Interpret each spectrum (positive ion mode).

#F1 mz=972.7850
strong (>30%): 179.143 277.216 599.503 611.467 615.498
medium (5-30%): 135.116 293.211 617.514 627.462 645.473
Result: Not annotated. It comes off at 8.2 min. Energy setting: 35.

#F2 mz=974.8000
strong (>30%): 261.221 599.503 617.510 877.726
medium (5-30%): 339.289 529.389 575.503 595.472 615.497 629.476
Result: No confident match or formula. It comes off at 8.2 min. Energy setting: 35.

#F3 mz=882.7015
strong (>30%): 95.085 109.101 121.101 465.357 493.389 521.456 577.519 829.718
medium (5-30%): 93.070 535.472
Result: Small ions: 109.101 C8H13+, 95.085 C7H11+, 93.070 C7H9+. It comes off at 8.2 min. Energy setting: 35.

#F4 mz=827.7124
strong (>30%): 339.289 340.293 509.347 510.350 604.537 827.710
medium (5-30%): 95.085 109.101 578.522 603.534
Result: Small ions: 109.101 C8H13+, 95.085 C7H11+. It comes off at 8.2 min. Energy setting: 35.

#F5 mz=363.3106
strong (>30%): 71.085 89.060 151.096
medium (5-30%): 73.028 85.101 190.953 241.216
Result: Likely formula C20H42O5 ([M+H]+, ion C20H43O5+). (p = 0.79). It comes off at 8.3 min. Energy setting: 35.
Assigned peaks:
- 151.096: C6H15O4+
- 85.101: C6H13+
- 73.028: C3H5O2+
- 71.085: C5H11+
Structure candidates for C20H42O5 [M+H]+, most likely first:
- 0.17 3,6,9,12-Tetraoxatetracosan-1-ol, CCCCCCCCCCCCOCCOCCOCCOCCO
- 0.83 not listed

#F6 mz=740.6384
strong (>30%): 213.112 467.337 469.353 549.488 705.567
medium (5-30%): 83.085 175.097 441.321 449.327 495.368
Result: Composition C44H86NO7+; not identified further. Class: Glycerolipids. This scan alone may not settle the call. (p = 0.97) The spectrum may be mixed. It comes off at 8.4 min. Energy setting: 35.
Assigned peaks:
- 549.488: C35H65O4+ (loss of C9H21NO3)
- 469.353: C27H49O6+
- 441.321: C25H45O6+
- 213.112: C11H17O4+
- 175.097: C8H15O4+
- 83.085: C6H11+

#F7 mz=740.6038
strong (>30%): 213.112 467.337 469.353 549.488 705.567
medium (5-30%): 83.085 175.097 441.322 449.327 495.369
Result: Tentative composition C43H82NO8+. It comes off at 8.4 min. Energy setting: 35.
Assigned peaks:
- 705.567: C43H77O7+ (loss of H2O + NH3)
- 549.488: C35H65O4+ (loss of C8H17NO4)
- 495.369: C29H51O6+
- 469.353: C27H49O6+
- 467.337: C27H47O6+
- 441.322: C25H45O6+
- 213.112: C11H17O4+
- 175.097: C8H15O4+
- 83.085: C6H11+

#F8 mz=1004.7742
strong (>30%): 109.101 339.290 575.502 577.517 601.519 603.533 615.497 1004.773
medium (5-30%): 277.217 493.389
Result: Small ions: 109.101 C8H13+. It comes off at 8.3 min. Energy setting: 35.

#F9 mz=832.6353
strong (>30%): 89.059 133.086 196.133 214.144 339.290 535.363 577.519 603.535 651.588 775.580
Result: Small ions: 89.059 C4H9O2+. Possible markers: 89.059 (polyethylene glycol unit). It comes off at 8.4 min. Energy setting: 35.

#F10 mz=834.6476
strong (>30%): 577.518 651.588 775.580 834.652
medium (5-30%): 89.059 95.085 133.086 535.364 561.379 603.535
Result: Small ions: 95.085 C7H11+, 89.059 C4H9O2+. Possible markers: 89.059 (polyethylene glycol unit). It comes off at 8.3 min. Energy setting: 35.

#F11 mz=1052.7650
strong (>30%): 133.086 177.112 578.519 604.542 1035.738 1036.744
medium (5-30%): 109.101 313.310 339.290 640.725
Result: Precursor loses NH3 to 1035.738. Small ions: 109.101 C8H13+. It comes off at 8.4 min. Energy setting: 35.

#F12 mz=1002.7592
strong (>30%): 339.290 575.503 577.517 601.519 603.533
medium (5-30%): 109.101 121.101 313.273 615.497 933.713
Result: Small ions: 109.101 C8H13+. It comes off at 8.3 min. Energy setting: 35.

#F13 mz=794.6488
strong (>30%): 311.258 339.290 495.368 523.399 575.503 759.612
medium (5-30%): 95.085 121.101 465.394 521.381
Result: Tentative composition C47H88NO8+. It comes off at 8.3 min. Energy setting: 35.
Assigned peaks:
- 759.612: C47H83O7+ (loss of H2O + NH3)
- 575.503: C37H67O4+
- 523.399: C31H55O6+
- 521.381: C31H53O6+
- 495.368: C29H51O6+
- 465.394: C29H53O4+
- 339.290: C21H39O3+
- 311.258: C19H35O3+
- 95.085: C7H11+

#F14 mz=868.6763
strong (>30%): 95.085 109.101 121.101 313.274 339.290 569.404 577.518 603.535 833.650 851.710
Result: Small ions: 109.101 C8H13+, 95.085 C7H11+. The spectrum may be mixed. It comes off at 8.3 min. Energy setting: 35.

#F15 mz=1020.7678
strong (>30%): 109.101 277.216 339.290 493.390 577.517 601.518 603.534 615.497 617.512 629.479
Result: Small ions: 109.101 C8H13+. It comes off at 8.4 min. Energy setting: 35.

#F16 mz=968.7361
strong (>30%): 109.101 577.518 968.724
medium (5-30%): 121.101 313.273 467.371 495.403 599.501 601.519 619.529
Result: Small ions: 109.101 C8H13+. The spectrum may be mixed. It comes off at 8.3 min. Energy setting: 35.

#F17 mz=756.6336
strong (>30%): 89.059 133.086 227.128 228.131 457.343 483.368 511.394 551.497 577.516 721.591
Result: Tentative composition C44H86NO8+. This scan alone may not settle the call. (p = 0.71) The spectrum may be mixed. It comes off at 8.4 min. Energy setting: 35.
Assigned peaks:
- 577.516: C37H69O4+ (loss of C7H17NO4)
- 483.368: C28H51O6+
- 227.128: C12H19O4+

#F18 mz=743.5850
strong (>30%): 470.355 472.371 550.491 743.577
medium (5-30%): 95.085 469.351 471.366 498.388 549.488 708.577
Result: Small ions: 95.085 C7H11+. It comes off at 8.4 min. Energy setting: 35.

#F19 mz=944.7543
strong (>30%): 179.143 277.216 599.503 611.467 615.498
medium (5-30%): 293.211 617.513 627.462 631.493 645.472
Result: Likely formula C57H98O9 ([M+NH4]+, ion C57H102NO9+). (p = 0.86). It comes off at 8.2 min. Energy setting: 35.
Assigned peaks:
- 645.472: C39H65O7+
- 631.493: C39H67O6+
- 627.462: C39H63O6+
- 617.513: C39H69O5+
- 615.498: C39H67O5+
- 611.467: C39H63O5+
- 599.503: C39H67O4+
- 293.211: C18H29O3+
- 277.216: C18H29O2+
- 179.143: C12H19O+

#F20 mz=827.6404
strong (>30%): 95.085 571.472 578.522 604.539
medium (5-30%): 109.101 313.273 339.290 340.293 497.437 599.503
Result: Small ions: 109.101 C8H13+, 95.085 C7H11+. The spectrum may be mixed. It comes off at 8.3 min. Energy setting: 35.

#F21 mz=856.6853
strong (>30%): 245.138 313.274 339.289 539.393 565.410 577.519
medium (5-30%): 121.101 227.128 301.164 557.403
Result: Tentative composition C49H94NO10+. It comes off at 8.3 min. Energy setting: 35.
Assigned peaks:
- 577.519: C37H69O4+
- 557.403: C31H57O8+
- 539.393: C31H55O7+
- 339.289: C21H39O3+
- 313.274: C19H37O3+
- 301.164: C15H25O6+
- 245.138: C12H21O5+
- 227.128: C12H19O4+

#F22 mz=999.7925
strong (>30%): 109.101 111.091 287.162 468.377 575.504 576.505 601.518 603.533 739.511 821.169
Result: Tentative composition C63H108NaO7+. This scan alone may not settle the call. (p = 0.80). It comes off at 8.3 min. Energy setting: 35.
Assigned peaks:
- 601.518: C39H69O4+
- 575.504: C37H67O4+
- 287.162: C16H24NaO3+
- 109.101: C8H13+

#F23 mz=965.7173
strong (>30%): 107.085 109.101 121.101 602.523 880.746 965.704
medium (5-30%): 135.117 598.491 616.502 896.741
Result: Small ions: 109.101 C8H13+, 107.085 C8H11+. The spectrum may be mixed. It comes off at 8.3 min. Energy setting: 35.

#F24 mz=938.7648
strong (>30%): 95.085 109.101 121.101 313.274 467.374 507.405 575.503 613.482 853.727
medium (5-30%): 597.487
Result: Small ions: 109.101 C8H13+, 95.085 C7H11+. It comes off at 8.3 min. Energy setting: 35.

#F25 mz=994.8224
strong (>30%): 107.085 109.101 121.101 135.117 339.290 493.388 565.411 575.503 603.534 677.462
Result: Small ions: 109.101 C8H13+, 107.085 C8H11+. The spectrum may be mixed. It comes off at 8.2 min. Energy setting: 35.

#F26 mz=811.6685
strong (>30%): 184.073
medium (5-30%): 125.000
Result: Likely formula C47H91N2O6P ([M+H]+, ion C47H92N2O6P+). Class: Sphingolipids. (p = 0.89). It comes off at 8.3 min. Energy setting: 35.
Assigned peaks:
- 184.073: C5H15NO4P+
- 125.000: C2H6O4P+

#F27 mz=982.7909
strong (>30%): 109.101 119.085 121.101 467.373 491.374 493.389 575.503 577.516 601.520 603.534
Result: Tentative composition C64H104NO6+. This scan alone may not settle the call. (p = 0.71). It comes off at 8.3 min. Energy setting: 35.
Assigned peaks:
- 603.534: C39H71O4+
- 601.520: C39H69O4+
- 577.516: C37H69O4+
- 575.503: C37H67O4+
- 493.389: C30H53O5+
- 491.374: C30H51O5+
- 467.373: C28H51O5+
- 119.085: C9H11+
- 109.101: C8H13+

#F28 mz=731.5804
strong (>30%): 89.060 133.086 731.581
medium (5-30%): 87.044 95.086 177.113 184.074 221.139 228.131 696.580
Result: Small ions: 95.086 C7H11+, 89.060 C4H9O2+, 87.044 C4H7O2+. Possible markers: 89.060 (polyethylene glycol unit). It comes off at 8.4 min. Energy setting: 35.

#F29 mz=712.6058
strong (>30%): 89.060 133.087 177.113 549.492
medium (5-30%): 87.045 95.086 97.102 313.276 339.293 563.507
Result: Small ions: 97.102 C7H13+, 95.086 C7H11+, 89.060 C4H9O2+, 87.045 C4H7O2+. Possible markers: 89.060 (polyethylene glycol unit). The spectrum may be mixed. It comes off at 8.3 min. Energy setting: 35.

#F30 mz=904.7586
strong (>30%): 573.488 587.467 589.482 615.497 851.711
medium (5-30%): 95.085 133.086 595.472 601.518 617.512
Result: Tentative composition C55H102NO8+. It comes off at 8.3 min. Energy setting: 35.
Assigned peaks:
- 851.711: C55H95O6+ (loss of 2 H2O + NH3)
- 617.512: C39H69O5+
- 615.497: C39H67O5+
- 601.518: C39H69O4+
- 589.482: C37H65O5+
- 587.467: C37H63O5+
- 573.488: C37H65O4+
- 95.085: C7H11+

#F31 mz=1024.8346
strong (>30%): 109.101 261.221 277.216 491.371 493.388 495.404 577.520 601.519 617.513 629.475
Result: Tentative composition C67H110NO6+. (p = 0.56). It comes off at 8.2 min. Energy setting: 35.
Assigned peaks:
- 629.475: C39H65O6+
- 617.513: C39H69O5+
- 601.519: C39H69O4+
- 577.520: C37H69O4+
- 495.404: C30H55O5+
- 493.388: C30H53O5+
- 491.371: C30H51O5+
- 277.216: C18H29O2+
- 261.221: C18H29O+
- 109.101: C8H13+

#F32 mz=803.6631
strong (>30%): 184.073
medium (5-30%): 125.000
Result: Tentative composition C45H92N2O7P+. It comes off at 8.3 min. Energy setting: 35.
Assigned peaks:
- 184.073: C5H15NO4P+
- 125.000: C2H6O4P+

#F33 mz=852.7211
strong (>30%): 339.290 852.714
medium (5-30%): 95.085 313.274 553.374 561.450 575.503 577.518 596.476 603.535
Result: Tentative composition C51H96NO8+. It comes off at 8.3 min. Energy setting: 35.

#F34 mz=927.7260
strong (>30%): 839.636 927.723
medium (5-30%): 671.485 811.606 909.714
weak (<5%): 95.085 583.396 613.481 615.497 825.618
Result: Likely formula C55H100O9 ([M+Na]+, ion C55H100NaO9+). Class: Glycerolipids. (p = 0.77). It comes off at 8.3 min. Energy setting: 35.
Assigned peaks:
- 927.723: precursor
- 909.714: C55H98NaO8+ (loss of H2O)
- 839.636: C50H88NaO8+ (loss of C5H12O)
- 825.618: C49H86NaO8+ (loss of C6H14O)
- 811.606: C48H84NaO8+ (loss of C7H16O)
- 671.485: C39H68NaO7+
- 583.396: C34H56NaO6+
- 95.085: C7H11+

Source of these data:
Source: Homo sapiens
MS platform: Obitrap ID-X Tribrid
Study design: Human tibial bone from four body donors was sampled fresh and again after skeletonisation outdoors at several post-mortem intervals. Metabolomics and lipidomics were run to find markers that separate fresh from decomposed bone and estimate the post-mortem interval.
Decomposition stage: Skeletonised
Material: tibial bone
Method: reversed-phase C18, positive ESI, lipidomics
Time: 872 days post-mortem
Clinical group: deceased body donor
Data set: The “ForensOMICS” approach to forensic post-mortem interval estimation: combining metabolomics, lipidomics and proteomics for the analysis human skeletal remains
